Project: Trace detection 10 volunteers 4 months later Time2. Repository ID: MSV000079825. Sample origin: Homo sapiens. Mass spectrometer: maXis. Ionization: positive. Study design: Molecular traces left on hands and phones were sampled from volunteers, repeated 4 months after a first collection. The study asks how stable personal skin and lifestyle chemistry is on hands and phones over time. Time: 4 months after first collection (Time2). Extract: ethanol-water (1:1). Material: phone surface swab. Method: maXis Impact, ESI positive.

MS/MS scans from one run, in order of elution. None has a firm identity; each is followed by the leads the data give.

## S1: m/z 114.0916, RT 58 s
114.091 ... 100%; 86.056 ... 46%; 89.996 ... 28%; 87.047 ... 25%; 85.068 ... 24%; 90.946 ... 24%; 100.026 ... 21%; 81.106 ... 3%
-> Best ion formula, uncertain: C6H12NO+. This scan alone may not settle the call. Some main peaks are unassigned, so the spectrum may be mixed.

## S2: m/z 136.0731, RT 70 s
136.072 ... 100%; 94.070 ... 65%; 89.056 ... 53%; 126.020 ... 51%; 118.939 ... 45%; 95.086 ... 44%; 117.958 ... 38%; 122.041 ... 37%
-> Best ion formula, uncertain: C6H11NNaO+. This ion alone may not settle the call.

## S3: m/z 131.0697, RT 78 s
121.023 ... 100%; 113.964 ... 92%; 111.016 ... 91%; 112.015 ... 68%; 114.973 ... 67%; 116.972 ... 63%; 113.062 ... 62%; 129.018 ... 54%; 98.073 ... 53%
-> Best ion formula, uncertain: C6H11O3+. Some main peaks are unassigned, so the spectrum may be mixed.

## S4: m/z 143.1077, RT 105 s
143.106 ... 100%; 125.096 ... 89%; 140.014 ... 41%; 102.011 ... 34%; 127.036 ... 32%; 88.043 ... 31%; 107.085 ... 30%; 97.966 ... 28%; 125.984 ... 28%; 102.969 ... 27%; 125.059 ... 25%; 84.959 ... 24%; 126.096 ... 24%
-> Best ion formula, uncertain: C8H15O2+.

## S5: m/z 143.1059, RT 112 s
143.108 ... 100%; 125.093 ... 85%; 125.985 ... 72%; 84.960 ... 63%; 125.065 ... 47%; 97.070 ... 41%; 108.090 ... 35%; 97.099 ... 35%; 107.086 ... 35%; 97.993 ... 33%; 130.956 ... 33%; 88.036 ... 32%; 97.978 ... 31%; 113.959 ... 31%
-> Best ion formula, uncertain: C8H15O2+. Some main peaks are unassigned, so the spectrum may be mixed.

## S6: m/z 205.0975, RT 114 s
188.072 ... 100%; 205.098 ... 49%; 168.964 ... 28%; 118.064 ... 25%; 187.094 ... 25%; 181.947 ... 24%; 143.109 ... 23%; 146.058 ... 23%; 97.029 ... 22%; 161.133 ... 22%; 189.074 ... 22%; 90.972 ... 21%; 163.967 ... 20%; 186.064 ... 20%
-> Ion C11H13N2O2+, likely [M+H]+ of C11H12N2O2; structure open. Some main peaks are unassigned, so the spectrum may be mixed.

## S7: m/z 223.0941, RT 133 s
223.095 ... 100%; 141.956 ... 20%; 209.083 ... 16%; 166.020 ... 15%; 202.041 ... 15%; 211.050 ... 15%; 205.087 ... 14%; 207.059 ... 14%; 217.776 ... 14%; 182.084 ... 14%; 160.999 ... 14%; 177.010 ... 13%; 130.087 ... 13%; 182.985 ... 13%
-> Best ion formula, uncertain: C10H16NaO4+. This ion alone may not settle the call. Some main peaks are unassigned, so the spectrum may be mixed.

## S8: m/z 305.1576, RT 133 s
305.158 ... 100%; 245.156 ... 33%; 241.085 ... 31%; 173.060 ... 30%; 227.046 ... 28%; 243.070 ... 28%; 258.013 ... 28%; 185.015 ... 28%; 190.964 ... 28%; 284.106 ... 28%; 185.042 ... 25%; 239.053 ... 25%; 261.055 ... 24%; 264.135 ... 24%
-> Best ion formula, uncertain: C12H26NaO7+. This ion alone may not settle the call. Some main peaks are unassigned, so the spectrum may be mixed.

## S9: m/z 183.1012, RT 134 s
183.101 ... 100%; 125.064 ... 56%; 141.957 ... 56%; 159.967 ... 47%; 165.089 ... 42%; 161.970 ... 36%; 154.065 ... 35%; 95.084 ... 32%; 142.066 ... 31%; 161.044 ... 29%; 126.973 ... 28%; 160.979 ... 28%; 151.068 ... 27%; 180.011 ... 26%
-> Best ion formula, uncertain: C10H15O3+. This scan alone may not settle the call. Some main peaks are unassigned, so the spectrum may be mixed.

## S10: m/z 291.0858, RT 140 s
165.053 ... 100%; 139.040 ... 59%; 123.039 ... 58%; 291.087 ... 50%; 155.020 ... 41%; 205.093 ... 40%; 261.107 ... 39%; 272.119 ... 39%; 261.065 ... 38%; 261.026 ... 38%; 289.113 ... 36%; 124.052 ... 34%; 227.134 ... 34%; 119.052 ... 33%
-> Ion formula C15H15O6+; adduct and structure open. This scan alone may not settle the call. Some main peaks are unassigned, so the spectrum may be mixed.

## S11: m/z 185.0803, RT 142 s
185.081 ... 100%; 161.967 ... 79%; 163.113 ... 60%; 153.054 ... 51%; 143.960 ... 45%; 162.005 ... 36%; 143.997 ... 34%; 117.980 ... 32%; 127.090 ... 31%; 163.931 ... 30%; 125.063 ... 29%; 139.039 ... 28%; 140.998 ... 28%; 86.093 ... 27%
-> Best ion formula, uncertain: C9H13O4+. This scan alone may not settle the call. Some main peaks are unassigned, so the spectrum may be mixed.

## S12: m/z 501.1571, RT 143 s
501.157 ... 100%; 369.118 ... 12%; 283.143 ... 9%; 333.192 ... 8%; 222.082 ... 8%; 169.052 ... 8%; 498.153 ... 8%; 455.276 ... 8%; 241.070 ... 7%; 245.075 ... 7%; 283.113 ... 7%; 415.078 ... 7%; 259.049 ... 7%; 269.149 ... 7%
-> [M+Na]+ of C20H30O13; a weak lead is Kelampayoside A, COc1cc(OC2OC(COC3OCC(O)(CO)C3O)C(O)C(O)C2O)cc(OC)c1OC or something close to it. This ion alone may not settle the call.
Annotated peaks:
  501.157 precursor
  283.113 C12H20NaO6+
  269.149 C16H22NaO2+
  245.075 C12H14NaO4+

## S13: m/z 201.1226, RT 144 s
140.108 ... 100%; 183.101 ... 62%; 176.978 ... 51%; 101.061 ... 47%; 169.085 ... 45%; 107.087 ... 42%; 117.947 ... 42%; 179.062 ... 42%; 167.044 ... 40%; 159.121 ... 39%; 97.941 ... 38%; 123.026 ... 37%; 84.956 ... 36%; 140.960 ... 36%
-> Ion formula C9H17N2O3+; adduct and structure open. This scan alone may not settle the call. Some main peaks are unassigned, so the spectrum may be mixed.

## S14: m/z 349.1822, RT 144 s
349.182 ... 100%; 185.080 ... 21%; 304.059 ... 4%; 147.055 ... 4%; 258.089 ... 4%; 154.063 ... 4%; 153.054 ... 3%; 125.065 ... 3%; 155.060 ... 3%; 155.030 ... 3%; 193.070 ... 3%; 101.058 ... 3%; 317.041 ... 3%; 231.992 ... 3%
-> Best ion formula, uncertain: C14H30NaO8+. This ion alone may not settle the call.

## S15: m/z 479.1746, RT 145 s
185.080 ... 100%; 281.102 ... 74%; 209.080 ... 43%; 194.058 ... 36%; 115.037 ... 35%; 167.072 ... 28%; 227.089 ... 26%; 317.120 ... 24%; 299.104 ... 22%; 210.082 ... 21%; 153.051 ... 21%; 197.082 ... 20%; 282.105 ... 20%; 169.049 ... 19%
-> [M+H]+ of C20H30O13; a weak lead is Kelampayoside A, COc1cc(OC2OC(COC3OCC(O)(CO)C3O)C(O)C(O)C2O)cc(OC)c1OC or something close to it.
Annotated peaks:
  317.120 C14H21O8+
  281.102 C14H17O6+
  227.089 C11H15O5+
  209.080 C11H13O4+
  197.082 C10H13O4+
  185.080 C9H13O4+
  169.049 C8H9O4+
  115.037 C5H7O3+
Structure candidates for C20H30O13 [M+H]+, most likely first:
  0.15 Kelampayoside A, COc1cc(OC2OC(COC3OCC(O)(CO)C3O)C(O)C(O)C2O)cc(OC)c1OC
  0.09 COc1cc(OC2OC(COC3OCC(O)C(O)C3O)C(O)C(O)C2O)cc(OC)c1OC
  0.76 none of these

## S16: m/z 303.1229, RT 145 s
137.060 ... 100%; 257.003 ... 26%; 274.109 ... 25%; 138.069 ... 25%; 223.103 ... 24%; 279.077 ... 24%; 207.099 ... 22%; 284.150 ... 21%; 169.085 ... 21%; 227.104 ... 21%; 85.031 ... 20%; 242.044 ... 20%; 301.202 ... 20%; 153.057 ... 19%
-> Best ion formula, uncertain: C17H19O5+. This scan alone may not settle the call. Some main peaks are unassigned, so the spectrum may be mixed.

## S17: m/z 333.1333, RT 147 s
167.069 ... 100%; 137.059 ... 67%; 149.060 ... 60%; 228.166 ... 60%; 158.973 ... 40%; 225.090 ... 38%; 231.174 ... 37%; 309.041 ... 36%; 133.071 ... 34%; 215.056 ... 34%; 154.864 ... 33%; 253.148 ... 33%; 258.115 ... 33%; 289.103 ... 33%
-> Best ion formula, uncertain: C18H21O6+.

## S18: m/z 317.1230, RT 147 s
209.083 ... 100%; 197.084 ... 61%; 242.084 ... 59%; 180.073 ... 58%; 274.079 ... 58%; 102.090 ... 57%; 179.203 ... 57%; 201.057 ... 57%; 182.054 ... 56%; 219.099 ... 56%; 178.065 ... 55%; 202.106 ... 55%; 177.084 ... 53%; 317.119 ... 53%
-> Best ion formula, uncertain: C14H21O8+. This scan alone may not settle the call. Some main peaks are unassigned, so the spectrum may be mixed.

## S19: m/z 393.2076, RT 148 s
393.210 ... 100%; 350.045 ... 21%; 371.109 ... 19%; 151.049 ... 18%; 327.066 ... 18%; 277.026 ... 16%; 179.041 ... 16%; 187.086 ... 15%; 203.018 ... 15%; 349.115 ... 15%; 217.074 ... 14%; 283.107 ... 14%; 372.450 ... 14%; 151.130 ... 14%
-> Best ion formula, uncertain: C16H34NaO9+. This ion alone may not settle the call. Some main peaks are unassigned, so the spectrum may be mixed.

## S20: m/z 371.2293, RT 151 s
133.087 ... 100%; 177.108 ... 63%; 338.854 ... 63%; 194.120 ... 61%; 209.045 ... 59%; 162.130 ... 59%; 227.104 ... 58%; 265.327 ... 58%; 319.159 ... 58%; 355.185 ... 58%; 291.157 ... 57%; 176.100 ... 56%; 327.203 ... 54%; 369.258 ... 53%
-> Best ion formula, uncertain: C16H35O9+. This scan alone may not settle the call. Some main peaks are unassigned, so the spectrum may be mixed.

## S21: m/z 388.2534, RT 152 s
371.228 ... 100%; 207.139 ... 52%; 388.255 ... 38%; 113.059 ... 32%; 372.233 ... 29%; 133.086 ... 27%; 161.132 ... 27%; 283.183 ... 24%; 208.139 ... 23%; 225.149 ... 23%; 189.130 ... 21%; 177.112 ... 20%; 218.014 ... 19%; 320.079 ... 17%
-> Best ion formula, uncertain: C16H38NO9+. This scan alone may not settle the call.

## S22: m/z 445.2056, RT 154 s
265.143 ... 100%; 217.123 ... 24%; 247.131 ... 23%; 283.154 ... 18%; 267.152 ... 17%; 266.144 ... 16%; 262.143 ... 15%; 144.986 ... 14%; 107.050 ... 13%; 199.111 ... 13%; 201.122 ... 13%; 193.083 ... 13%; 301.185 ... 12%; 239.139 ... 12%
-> Best ion formula, uncertain: C21H33O10+.
Annotated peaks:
  283.154 C15H23O5+
  265.143 C15H21O4+
  247.131 C15H19O3+
  217.123 C14H17O2+
  199.111 C14H15O+
  107.050 C7H7O+
Structure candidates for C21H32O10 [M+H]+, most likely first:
  0.18 dihydrophaseic acid 4-O-glucoside, CC(C=CC1(O)C2(C)COC1(C)CC(OC1OC(CO)C(O)C(O)C1O)C2)=CC(=O)O
  0.04 CC1C2(O)OC34CCC(C)C3(CC(=O)OCC14C)C2OC1OC(CO)C(O)C(O)C1O
  0.78 none of these

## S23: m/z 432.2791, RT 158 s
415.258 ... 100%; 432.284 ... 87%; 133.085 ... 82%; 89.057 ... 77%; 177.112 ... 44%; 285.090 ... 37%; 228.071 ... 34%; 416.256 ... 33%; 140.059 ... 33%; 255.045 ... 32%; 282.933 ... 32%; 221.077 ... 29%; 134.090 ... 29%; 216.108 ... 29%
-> Best ion formula, uncertain: C18H42NO10+. This scan alone may not settle the call. Some main peaks are unassigned, so the spectrum may be mixed.

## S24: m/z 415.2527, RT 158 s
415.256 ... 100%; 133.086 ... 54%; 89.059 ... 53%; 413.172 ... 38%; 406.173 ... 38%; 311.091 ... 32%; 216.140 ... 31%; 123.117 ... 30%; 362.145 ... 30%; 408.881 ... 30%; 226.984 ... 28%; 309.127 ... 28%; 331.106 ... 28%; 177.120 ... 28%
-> Best ion formula, uncertain: C18H39O10+. This scan alone may not settle the call. Some main peaks are unassigned, so the spectrum may be mixed.

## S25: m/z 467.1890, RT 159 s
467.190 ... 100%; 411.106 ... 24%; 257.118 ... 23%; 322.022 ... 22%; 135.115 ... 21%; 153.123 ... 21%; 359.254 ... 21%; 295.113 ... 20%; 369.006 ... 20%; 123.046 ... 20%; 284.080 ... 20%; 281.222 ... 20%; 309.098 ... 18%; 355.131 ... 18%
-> Best ion formula, uncertain: C21H32NaO10+. This ion alone may not settle the call.

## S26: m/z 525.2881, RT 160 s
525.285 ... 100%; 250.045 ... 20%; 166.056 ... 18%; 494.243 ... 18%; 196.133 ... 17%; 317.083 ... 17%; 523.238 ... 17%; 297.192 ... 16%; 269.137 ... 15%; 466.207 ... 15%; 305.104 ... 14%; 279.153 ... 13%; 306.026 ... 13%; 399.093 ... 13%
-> Likely undecaethylene glycol, OCCOCCOCCOCCOCCOCCOCCOCCOCCOCCOCCO (C22H46O12, [M+Na]+). This ion alone may not settle the call.
Annotated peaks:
  525.285 precursor
  305.104 C9H21O11+
  297.192 C13H29O7+ (*COCCOCCOCCOCCOCCOCCO)

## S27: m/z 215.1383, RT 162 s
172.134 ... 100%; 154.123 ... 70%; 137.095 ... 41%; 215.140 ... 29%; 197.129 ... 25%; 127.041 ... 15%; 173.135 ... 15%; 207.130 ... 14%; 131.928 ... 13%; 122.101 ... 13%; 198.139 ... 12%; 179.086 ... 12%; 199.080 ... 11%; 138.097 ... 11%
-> Best ion formula, uncertain: C10H19N2O3+.
Annotated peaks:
  215.140 precursor
  197.129 C10H17N2O2+ loss of H2O
  172.134 C9H18NO2+ loss of HNCO
  154.123 C9H16NO+ loss of CH3NO2
  137.095 C9H13O+ loss of CH6N2O2
  127.041 C6H7O3+ loss of C4H12N2

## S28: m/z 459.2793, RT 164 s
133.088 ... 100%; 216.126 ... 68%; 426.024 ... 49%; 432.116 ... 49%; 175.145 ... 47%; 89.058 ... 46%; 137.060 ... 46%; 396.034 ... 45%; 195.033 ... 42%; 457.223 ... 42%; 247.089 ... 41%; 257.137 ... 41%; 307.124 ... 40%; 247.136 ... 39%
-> Ion formula C20H43O11+; adduct and structure open. This scan alone may not settle the call. Some main peaks are unassigned, so the spectrum may be mixed.

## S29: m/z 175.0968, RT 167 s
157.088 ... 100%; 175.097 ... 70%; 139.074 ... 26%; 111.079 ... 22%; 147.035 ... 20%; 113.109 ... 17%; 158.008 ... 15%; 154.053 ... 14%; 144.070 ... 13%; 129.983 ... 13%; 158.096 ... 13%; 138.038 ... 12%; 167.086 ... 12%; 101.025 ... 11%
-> Best ion formula, uncertain: C8H15O4+. This scan alone may not settle the call.
